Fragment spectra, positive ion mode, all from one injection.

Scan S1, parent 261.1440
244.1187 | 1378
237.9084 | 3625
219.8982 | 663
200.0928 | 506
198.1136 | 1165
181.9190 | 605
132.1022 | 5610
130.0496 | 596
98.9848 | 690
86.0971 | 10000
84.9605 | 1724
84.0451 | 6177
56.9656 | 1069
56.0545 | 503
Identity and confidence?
[M+H]+ of C11H20N2O5; a weak lead is gamma-Glutamylleucine, CC(C)CC(NC(=O)CCC(N)C(=O)O)C(=O)O or something close to it. Estimated probability 0.55. RT 1.6 min.
Annotated peaks: 84.0451 C4H6NO+; 86.0971 C5H12N+; 130.0496 C5H8NO3+; 132.1022 C6H14NO2+; 198.1136 C10H16NO3+ (CH5NO2 lost); 200.0928 C9H14NO4+ (C2H7NO lost); 244.1187 C11H18NO5+ (NH3 lost)
Candidates for C11H20N2O5 [M+H]+, with the chance of each: gamma-Glutamylleucine, CC(C)CC(NC(=O)CCC(N)C(=O)O)C(=O)O, p=55%; gamma-Glu-Ile, CCC(C)C(NC(=O)CCC(N)C(=O)O)C(=O)O, p=15%; 2-[[(4S)-4-amino-4-carboxybutanoyl]amino]hexanoic acid, CCCCC(NC(=O)CCC(N)C(=O)O)C(=O)O, p=8%; not listed, p=22%

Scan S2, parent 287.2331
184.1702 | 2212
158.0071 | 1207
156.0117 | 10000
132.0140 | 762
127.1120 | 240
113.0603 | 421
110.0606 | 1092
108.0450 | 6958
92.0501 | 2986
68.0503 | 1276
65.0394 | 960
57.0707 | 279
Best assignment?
Ion formula probably C15H31N2O3+. Estimated probability 0.73. RT 2.5 min.
Annotated peaks: 65.0394 C5H5+; 68.0503 C4H6N+; 92.0501 C6H6N+; 108.0450 C6H6NO+; 110.0606 C6H8NO+; 113.0603 C6H9O2+; 184.1702 C11H22NO+

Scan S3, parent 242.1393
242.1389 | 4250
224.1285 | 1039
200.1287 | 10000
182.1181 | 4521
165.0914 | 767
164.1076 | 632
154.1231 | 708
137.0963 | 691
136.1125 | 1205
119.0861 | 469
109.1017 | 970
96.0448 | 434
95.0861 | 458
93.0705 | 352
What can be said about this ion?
Likely formula C12H19NO4 ([M+H]+, ion C12H20NO4+). Estimated probability 0.74. RT 2.3 min.
Annotated peaks: 95.0861 C7H11+; 96.0448 C5H6NO+; 109.1017 C8H13+; 119.0861 C9H11+; 136.1125 C9H14N+; 137.0963 C9H13O+; 154.1231 C9H16NO+ (C3H4O3 lost); 164.1076 C10H14NO+ (C2H6O3 lost); 165.0914 C10H13O2+ (C2H7NO2 lost); 182.1181 C10H16NO2+ (C2H4O2 lost); 200.1287 C10H18NO3+ (C2H2O lost); 224.1285 C12H18NO3+ (H2O lost); 242.1389 C12H20NO4+ precursor

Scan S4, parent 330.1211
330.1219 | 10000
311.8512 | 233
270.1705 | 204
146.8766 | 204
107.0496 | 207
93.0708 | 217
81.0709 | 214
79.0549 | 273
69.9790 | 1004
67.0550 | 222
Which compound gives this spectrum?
Ion formula probably C18H17N3NaO2+. RT 2.5 min.

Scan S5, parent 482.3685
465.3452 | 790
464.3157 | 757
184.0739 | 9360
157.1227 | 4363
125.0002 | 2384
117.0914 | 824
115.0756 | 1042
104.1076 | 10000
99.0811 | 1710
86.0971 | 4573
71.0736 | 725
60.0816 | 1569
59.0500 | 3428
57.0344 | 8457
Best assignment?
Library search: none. Formula: undetermined. By mass alone: 104.1076 C5H14NO+, 99.0811 C6H11O+, 86.0971 C5H12N+, 60.0816 C3H10N+, 59.0500 C3H7O+, 57.0344 C3H5O+. Commonly read as 104.1076 (choline), though other structures fit. RT 2.9 min.

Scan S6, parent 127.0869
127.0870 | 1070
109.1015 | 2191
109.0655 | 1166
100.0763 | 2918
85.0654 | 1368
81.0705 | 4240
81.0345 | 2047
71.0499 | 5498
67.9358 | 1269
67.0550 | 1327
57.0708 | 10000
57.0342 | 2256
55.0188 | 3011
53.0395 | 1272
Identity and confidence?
Ion formula probably C6H11N2O+. Estimated probability 0.54. RT 2.4 min.
Annotated peaks: 53.0395 C4H5+ (C2H6N2O lost); 55.0188 C3H3O+ (C3H8N2 lost); 57.0342 C3H5O+ (C3H6N2 lost); 57.0708 C4H9+ (C2H2N2O lost); 67.0550 C5H7+ (CH4N2O lost); 71.0499 C4H7O+ (C2H4N2 lost); 81.0345 C5H5O+ (CH6N2 lost); 85.0654 C5H9O+ (CH2N2 lost); 100.0763 C5H10NO+ (HCN lost); 127.0870 C6H11N2O+ precursor

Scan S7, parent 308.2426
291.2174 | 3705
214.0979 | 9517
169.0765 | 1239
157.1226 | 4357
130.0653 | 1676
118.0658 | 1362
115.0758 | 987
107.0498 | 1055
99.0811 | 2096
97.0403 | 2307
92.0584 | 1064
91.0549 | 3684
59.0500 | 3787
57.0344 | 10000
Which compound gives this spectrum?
Ion formula probably C15H34NO5+. Estimated probability 0.66. RT 2.7 min.
Annotated peaks: 57.0344 C3H5O+; 59.0500 C3H7O+; 91.0549 C7H7+; 99.0811 C6H11O+; 107.0498 C7H7O+; 115.0758 C6H11O2+; 118.0658 C8H8N+; 157.1226 C9H17O2+; 291.2174 C15H31O5+ (NH3 lost)

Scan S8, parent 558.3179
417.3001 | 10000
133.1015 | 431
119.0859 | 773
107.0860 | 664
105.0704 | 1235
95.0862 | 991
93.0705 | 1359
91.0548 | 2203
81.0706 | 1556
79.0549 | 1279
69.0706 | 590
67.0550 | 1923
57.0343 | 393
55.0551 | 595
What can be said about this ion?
The ion is C28H49NO8P+. RT 3.0 min.

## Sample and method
Species: Mus musculus
Instrument: Q Exactive Plus
Study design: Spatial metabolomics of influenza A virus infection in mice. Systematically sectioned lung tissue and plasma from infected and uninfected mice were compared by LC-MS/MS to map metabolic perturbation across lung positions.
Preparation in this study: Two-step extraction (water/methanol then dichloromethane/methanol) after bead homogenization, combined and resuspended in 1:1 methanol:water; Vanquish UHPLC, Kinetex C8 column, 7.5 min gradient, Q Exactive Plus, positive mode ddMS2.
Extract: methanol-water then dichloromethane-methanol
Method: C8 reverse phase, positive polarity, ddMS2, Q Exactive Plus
Material: lung tissue
Latitude and longitude as deposited: 35.19 N, 97.44 W
Treatment: uninfected control
Health: healthy
Data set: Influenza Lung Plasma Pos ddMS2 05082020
